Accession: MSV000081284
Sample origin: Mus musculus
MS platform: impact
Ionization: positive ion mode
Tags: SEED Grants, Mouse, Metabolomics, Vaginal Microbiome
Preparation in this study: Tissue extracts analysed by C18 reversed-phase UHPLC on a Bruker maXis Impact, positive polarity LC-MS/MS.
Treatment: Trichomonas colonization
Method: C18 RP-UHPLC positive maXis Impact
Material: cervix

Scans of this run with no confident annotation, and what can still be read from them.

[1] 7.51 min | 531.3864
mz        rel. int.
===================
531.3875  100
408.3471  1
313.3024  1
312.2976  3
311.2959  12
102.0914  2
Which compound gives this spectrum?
Tentative composition C27H56NaO8+. Another ion of the same compound would help confirm this. (p = 0.67).
Peak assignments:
311.2959 C20H39O2+
531.3875 C27H56NaO8+ (precursor)

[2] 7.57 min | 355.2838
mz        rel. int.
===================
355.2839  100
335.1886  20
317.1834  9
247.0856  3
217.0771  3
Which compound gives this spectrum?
Tentative composition C21H39O4+. This scan alone may not settle the call.

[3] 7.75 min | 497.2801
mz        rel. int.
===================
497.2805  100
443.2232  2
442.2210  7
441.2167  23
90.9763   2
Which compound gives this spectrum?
Tentatively Cc1c(C)c(S(=O)(=O)NC(N)=NCCCC(N)C(=O)OC(C)(C)C)c(C)c2c1OC(C)(C)CC2 (C24H40N4O5S, [M+H]+). This scan alone may not settle the call. (p = 0.53).
Chance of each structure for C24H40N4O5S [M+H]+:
Cc1c(C)c(S(=O)(=O)NC(N)=NCCCC(N)C(=O)OC(C)(C)C)c(C)c2c1OC(C)(C)CC2 53%
not listed 47%
Peak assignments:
441.2167 C20H33N4O5S+ loss of C4H8
497.2805 C24H41N4O5S+ (precursor)

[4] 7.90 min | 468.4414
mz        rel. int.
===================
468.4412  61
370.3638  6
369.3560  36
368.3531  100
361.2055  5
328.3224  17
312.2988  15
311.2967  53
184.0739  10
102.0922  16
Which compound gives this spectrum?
[M+H]+ of C29H57NO3; a weak lead is CCCCCCCCCCCCCCCCCC(=O)OCCN1C(C)(C)CC(O)CC1(C)C or something close to it. Likely class: Fatty Acyls. (p = 0.62).
Chance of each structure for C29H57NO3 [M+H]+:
CCCCCCCCCCCCCCCCCC(=O)OCCN1C(C)(C)CC(O)CC1(C)C 62%
not listed 38%
Peak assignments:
102.0922 C5H12NO+
311.2967 C20H39O2+
328.3224 C20H42NO2+
368.3531 C23H46NO2+
468.4412 C29H58NO3+ (precursor)

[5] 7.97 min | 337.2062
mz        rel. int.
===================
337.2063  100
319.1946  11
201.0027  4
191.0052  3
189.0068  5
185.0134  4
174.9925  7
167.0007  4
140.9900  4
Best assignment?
Tentative composition C19H30ClN2O+. This scan alone may not settle the call.

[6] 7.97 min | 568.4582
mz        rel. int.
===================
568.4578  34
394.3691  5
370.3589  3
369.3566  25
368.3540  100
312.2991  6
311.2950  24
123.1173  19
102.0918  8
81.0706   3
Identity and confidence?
Likely formula C33H61NO6 ([M+H]+, ion C33H62NO6+). (p = 0.85).
Chance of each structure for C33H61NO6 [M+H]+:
CCCCCCCCCCCCCCCCCC(=O)OCCN1C(C)(C)CC(OC(=O)CCC(=O)O)CC1(C)C (in silico) 21%
not listed 79%
Peak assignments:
102.0918 C5H12NO+
123.1173 C9H15+
311.2950 C20H39O2+
368.3540 C23H46NO2+
394.3691 C25H48NO2+
568.4578 C33H62NO6+ (precursor)

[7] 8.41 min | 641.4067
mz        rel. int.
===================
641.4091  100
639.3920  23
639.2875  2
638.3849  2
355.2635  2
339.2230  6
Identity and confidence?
Tentative composition C36H58NaO8+. This scan alone may not settle the call.

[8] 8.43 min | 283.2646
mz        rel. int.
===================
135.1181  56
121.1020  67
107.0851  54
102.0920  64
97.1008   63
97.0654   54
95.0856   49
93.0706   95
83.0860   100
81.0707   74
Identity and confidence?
Likely formula C18H34O2 ([M+H]+, ion C18H35O2+). (p = 0.83).
Peak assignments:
81.0707 C6H9+
83.0860 C6H11+
93.0706 C7H9+
95.0856 C7H11+
97.0654 C6H9O+
97.1008 C7H13+
107.0851 C8H11+
121.1020 C9H13+
135.1181 C10H15+

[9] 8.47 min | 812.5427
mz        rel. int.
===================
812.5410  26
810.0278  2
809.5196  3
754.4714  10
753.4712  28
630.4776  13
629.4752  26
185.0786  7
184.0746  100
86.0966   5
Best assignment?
Tentative composition C42H80NNaO10P+. Likely class: Glycerophospholipids. (p = 0.62).
Peak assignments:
86.0966 C5H12N+
753.4712 C39H71NaO10P+ loss of C3H9N
812.5410 C42H80NNaO10P+ (precursor)

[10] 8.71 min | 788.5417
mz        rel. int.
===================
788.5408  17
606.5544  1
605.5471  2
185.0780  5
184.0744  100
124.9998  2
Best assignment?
Probably PS 36:2, C42H78NO10P, as [M+H]+. (p = 0.84).
Peak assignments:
184.0744 C5H15NO4P+
788.5408 C42H79NO10P+ (precursor)

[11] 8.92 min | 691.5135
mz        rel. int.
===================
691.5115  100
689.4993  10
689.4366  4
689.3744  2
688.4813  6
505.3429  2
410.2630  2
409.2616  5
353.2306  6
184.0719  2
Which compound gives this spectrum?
Tentative composition C39H72NaO8+. This scan alone may not settle the call.

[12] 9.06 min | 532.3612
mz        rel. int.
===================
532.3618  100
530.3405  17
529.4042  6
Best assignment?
Tentative composition C29H51NNaO6+. This scan alone may not settle the call.

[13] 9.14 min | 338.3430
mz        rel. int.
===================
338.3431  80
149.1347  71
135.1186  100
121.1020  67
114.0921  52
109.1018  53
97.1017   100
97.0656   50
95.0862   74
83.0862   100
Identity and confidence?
Likely formula C22H43NO ([M+H]+, ion C22H44NO+). Likely class: Fatty Acyls. (p = 0.97).
Peak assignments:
83.0862 C6H11+
95.0862 C7H11+
97.0656 C6H9O+
97.1017 C7H13+
109.1018 C8H13+
114.0921 C6H12NO+
121.1020 C9H13+
338.3431 C22H44NO+ (precursor)

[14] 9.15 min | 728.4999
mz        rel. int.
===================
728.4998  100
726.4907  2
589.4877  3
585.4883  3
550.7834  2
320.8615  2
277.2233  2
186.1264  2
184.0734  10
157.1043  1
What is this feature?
Tentative formulas, best first: C36H76NO9P2+ (75% of fragment height). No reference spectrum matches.

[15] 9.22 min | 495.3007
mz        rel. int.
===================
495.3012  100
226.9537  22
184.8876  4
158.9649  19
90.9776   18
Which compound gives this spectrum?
Ion formula C29H45NaO3P+; adduct and structure open. Another ion of the same compound would help confirm this.

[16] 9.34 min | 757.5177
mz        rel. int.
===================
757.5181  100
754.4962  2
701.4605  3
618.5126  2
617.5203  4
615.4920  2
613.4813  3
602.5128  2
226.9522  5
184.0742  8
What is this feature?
A weak lead: PS O-34:5, C40H70NO9P, [M+NH4]+. This scan alone may not settle the call. (p = 0.61).
Peak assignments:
184.0742 C5H15NO4P+
618.5126 C38H68NO5+
757.5181 C40H74N2O9P+ (precursor)

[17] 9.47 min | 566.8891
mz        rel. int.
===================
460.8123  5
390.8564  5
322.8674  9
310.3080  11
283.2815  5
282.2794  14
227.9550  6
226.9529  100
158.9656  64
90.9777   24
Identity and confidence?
Reads as inorganic or metal-containing ion. (p = 0.80)

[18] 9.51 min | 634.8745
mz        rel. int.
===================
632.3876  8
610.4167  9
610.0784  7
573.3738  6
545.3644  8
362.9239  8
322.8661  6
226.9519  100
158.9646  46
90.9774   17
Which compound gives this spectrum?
Reads as inorganic or metal-containing ion. (p = 0.80)

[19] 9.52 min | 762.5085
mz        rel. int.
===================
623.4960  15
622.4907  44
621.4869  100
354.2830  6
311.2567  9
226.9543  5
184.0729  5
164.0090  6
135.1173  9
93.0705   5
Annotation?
Ion formula C43H73NO8P+; adduct and structure open.

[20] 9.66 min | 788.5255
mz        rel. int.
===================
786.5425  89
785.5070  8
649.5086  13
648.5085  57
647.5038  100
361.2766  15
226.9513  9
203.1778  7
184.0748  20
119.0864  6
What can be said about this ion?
Tentative composition C45H75NO8P+.

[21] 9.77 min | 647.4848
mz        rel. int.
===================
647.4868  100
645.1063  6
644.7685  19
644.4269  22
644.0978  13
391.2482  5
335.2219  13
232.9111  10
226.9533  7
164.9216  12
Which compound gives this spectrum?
Tentative composition C37H68NaO7+. This scan alone may not settle the call.

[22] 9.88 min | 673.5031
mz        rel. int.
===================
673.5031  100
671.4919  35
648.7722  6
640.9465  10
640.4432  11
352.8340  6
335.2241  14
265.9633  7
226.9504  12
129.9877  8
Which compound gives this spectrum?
Tentative composition C39H70NaO7+. This scan alone may not settle the call.

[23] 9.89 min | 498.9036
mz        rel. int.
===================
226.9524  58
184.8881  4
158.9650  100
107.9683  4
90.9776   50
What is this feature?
Likely salt cluster ion: C7H3O10F6Na6+. (p = 0.96)

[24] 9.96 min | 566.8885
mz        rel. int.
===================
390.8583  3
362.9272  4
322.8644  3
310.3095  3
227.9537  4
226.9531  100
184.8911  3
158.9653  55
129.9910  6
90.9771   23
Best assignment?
Reads as inorganic or metal-containing ion. (p = 0.80)

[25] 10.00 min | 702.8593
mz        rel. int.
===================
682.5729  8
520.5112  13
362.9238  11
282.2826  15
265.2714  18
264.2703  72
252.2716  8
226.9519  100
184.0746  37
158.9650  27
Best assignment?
Likely salt cluster ion: C7H14O21P2Na9+. This scan alone may not settle the call. (p = 0.80)

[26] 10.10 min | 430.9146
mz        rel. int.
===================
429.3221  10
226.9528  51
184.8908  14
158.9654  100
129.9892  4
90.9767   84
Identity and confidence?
Likely salt cluster ion: C6H6O12Na7+. (p = 0.84)

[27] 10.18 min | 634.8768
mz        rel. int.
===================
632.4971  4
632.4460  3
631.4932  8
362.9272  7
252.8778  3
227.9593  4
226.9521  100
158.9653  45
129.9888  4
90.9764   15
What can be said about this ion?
Reads as inorganic or metal-containing ion. (p = 0.80)

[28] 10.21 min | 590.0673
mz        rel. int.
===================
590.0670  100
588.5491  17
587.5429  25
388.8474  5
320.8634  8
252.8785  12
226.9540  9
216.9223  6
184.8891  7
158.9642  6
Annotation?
Reads as inorganic or metal-containing ion. (p = 0.80)

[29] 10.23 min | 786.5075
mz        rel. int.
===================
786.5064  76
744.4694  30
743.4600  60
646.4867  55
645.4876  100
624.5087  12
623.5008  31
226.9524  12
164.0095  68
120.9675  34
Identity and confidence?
A weak lead: PE 38:6, C43H74NO8P, [M+Na]+. (p = 0.54).
Peak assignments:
164.0095 C2H8NNaO4P+
645.4876 C41H66NaO4+
786.5064 C43H74NNaO8P+ (precursor)

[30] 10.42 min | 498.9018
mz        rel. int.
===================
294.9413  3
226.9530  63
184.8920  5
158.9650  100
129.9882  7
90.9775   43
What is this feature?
Likely salt cluster ion: C7H3O10F6Na6+. (p = 0.96)
